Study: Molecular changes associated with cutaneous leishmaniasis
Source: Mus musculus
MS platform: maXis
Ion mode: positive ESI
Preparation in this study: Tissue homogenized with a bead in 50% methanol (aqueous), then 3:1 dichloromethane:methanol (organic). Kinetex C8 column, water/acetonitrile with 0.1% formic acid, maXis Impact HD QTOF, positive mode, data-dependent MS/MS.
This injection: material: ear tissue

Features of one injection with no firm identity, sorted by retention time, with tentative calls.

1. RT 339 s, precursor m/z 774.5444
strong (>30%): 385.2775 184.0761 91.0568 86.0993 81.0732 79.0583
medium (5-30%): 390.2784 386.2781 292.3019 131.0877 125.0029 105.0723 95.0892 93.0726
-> Ion formula C45H77NO7P+; adduct and structure open. This scan alone may not settle the call.

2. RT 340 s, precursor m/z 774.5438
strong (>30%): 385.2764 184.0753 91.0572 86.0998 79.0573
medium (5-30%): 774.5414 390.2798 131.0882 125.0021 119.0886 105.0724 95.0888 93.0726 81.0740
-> Ion formula C45H77NO7P+; adduct and structure open. This scan alone may not settle the call.

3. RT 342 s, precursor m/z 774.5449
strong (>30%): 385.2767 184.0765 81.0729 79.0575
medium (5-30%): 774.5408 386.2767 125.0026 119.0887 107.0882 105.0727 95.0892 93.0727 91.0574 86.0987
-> Ion formula C45H77NO7P+; adduct and structure open. Much of the strong signal is not assigned to this ion.

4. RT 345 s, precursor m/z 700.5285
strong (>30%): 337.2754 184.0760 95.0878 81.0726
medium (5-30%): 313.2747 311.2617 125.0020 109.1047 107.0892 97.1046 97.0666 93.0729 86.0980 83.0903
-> Best ion formula, uncertain: C39H75NO7P+. Much of the strong signal is not assigned to this ion.

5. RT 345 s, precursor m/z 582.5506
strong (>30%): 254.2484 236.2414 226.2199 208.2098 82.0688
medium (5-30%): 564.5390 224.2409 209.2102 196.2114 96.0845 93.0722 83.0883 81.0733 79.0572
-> Best ion formula, uncertain: C36H72NO4+. Much of the strong signal is not assigned to this ion.

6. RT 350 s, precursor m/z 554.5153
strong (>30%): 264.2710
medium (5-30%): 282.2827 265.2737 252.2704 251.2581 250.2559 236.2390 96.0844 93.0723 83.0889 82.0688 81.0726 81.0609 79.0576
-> Tentatively the lipid Cer 34:1;O3 (C34H67NO4, [M+H]+).
Peak assignments: 264.2710 C18H34N+; 252.2704 C17H34N+; 250.2559 C17H32N+; 236.2390 C16H30N+

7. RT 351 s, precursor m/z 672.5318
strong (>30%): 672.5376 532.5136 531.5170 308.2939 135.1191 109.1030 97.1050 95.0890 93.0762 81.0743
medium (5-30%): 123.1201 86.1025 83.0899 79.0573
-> Probably PE O-33:1, C38H76NO7P, as [M+H-H2O]+. Much of the strong signal is not assigned to this ion.

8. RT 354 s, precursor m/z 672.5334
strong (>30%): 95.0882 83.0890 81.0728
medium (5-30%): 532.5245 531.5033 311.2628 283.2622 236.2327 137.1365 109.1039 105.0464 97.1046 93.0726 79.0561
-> Best ion formula, uncertain: C38H75NO6P+. This scan alone may not settle the call. Much of the strong signal is not assigned to this ion.

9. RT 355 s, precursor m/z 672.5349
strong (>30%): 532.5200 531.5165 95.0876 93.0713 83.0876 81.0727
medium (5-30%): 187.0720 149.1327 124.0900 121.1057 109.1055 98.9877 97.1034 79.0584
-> Best ion formula, uncertain: C38H75NO6P+. This scan alone may not settle the call. Much of the strong signal is not assigned to this ion.

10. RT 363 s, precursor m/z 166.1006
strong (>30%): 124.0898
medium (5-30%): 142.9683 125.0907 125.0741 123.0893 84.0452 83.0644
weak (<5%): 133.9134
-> Neutral losses: C2H2O to 124.0898.

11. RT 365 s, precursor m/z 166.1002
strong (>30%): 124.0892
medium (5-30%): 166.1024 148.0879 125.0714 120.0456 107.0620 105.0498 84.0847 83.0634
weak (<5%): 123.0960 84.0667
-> Likely formula C8H11N3O ([M+H]+, ion C8H12N3O+).

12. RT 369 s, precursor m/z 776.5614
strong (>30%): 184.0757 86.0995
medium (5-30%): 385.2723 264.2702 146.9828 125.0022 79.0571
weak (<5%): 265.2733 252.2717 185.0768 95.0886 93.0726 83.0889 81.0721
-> Best ion formula, uncertain: C45H79NO7P+. Class: Glycerophospholipids. This scan alone may not settle the call.
Peak assignments: 264.2702 C18H34N+; 184.0757 C12H10NO+

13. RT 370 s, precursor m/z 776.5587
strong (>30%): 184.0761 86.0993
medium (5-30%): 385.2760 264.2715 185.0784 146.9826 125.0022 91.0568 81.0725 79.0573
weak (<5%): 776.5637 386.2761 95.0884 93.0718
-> Best ion formula, uncertain: C45H79NO7P+. This scan alone may not settle the call.
Peak assignments: 776.5637 C45H79NO7P+ (precursor); 385.2760 C25H37O3+; 264.2715 C18H34N+; 184.0761 C12H10NO+

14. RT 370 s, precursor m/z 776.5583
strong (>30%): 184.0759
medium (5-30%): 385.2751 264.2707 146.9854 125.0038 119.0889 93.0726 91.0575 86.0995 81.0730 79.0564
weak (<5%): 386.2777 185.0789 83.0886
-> Best ion formula, uncertain: C45H79NO7P+. This scan alone may not settle the call.
Peak assignments: 264.2707 C18H34N+; 184.0759 C12H10NO+; 146.9854 C4H4O4P+

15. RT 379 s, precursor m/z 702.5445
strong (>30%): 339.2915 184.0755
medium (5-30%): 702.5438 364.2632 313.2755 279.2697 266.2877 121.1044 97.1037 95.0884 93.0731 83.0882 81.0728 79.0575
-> Ion formula C39H77NO7P+; adduct and structure open. Class: Glycerophospholipids. This scan alone may not settle the call.
Peak assignments: 702.5438 C39H77NO7P+ (precursor); 339.2915 C21H39O3+; 313.2755 C19H37O3+; 279.2697 C19H35O+
